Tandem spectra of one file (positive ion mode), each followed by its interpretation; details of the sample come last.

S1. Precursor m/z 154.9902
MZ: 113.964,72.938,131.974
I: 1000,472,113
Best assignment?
Reads as inorganic or metal-containing ion. (p = 0.80). Retention 4.0 min.

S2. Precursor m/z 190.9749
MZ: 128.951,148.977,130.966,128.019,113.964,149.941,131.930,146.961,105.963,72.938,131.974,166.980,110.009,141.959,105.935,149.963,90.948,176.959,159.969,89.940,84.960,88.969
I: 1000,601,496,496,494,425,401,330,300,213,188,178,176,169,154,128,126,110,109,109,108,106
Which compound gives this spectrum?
Reads as inorganic or metal-containing ion. (p = 0.65). Retention 4.1 min.

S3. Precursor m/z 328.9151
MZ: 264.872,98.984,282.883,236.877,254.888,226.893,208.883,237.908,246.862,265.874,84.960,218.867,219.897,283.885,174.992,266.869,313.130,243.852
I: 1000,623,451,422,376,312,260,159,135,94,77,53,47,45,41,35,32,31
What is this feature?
Reads as inorganic or metal-containing ion. (p = 0.80). Retention 4.1 min.

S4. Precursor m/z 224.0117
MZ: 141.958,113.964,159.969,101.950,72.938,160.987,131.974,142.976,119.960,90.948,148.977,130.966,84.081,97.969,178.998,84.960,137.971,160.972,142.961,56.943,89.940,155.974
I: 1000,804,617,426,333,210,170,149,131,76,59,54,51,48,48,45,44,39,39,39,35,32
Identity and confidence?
Reads as inorganic or metal-containing ion. (p = 0.80). Retention 4.1 min.

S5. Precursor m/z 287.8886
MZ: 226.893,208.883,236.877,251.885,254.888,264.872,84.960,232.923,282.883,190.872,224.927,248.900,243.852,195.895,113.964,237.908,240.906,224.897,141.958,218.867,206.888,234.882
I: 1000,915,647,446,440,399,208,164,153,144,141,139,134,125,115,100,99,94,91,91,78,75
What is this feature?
Reads as inorganic or metal-containing ion. (p = 0.80). Retention 4.1 min.

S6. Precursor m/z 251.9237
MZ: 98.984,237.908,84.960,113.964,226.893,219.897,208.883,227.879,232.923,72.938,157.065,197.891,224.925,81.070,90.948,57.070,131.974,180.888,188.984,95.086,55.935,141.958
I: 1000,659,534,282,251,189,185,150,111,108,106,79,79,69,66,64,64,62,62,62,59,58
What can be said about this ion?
Reads as inorganic or metal-containing ion. (p = 0.80). Retention 4.1 min.

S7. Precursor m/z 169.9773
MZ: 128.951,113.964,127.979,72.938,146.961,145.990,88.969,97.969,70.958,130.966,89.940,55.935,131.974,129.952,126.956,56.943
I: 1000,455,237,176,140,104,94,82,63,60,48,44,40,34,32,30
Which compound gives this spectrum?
Reads as inorganic or metal-containing ion. (p = 0.80). Retention 4.1 min.

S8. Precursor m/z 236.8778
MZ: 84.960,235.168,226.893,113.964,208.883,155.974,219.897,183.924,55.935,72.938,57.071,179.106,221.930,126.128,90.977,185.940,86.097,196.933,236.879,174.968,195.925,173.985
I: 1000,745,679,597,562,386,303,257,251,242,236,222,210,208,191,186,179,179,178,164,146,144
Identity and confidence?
Reads as inorganic or metal-containing ion. (p = 0.80). Retention 4.1 min.

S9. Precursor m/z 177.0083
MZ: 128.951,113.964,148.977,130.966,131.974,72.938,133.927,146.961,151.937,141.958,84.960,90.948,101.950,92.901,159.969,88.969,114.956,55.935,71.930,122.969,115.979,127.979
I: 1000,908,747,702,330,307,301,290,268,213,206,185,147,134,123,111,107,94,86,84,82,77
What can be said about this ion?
Reads as inorganic or metal-containing ion. (p = 0.80). Retention 4.1 min.

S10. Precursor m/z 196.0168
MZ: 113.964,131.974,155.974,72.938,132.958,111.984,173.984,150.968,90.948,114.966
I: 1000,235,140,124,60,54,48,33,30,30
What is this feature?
Reads as inorganic or metal-containing ion. (p = 0.80). Retention 4.1 min.

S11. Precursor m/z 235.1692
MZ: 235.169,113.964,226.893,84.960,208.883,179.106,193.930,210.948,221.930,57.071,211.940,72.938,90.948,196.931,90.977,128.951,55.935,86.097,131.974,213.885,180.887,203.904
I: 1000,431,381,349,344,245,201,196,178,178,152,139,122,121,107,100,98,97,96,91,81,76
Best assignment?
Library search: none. No confident formula. Losses from the precursor: C4H8 to 179.106. Low-mass fragments fit 86.097 C5H12N+. Retention 4.1 min.

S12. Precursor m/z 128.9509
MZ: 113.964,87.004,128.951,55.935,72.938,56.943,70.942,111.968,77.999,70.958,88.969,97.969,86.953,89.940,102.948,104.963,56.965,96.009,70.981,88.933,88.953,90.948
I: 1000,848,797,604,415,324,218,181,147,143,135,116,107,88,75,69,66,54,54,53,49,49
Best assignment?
Reads as inorganic or metal-containing ion. (p = 0.80). Retention 4.1 min.

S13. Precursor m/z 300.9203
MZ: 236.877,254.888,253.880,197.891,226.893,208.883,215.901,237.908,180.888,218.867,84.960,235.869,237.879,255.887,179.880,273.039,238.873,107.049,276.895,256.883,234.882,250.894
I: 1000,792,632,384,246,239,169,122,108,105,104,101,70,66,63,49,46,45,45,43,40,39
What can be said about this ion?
Reads as inorganic or metal-containing ion. (p = 0.80). Retention 4.2 min.

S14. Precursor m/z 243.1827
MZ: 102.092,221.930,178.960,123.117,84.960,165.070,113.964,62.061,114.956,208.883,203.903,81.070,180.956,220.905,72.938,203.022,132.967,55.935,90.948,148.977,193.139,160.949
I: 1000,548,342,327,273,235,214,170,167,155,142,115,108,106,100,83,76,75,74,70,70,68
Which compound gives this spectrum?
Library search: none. No confident formula. Low-mass fragments fit 123.117 C9H15+, 102.092 C5H12NO+, 81.070 C6H9+. Retention 4.2 min.

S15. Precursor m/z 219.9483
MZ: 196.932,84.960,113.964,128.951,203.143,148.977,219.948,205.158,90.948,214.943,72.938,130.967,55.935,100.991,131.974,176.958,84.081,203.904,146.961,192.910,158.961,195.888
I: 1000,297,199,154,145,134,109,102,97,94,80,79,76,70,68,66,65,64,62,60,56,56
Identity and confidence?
Reads as inorganic or metal-containing ion. (p = 0.80). Retention 4.2 min.

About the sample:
Organism: Nelumbo nucifera
Instrument: Q Exactive
Study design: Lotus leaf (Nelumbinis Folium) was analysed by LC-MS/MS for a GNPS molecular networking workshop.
Material: leaf
Method: Q Exactive
Project: Workshop molecular network
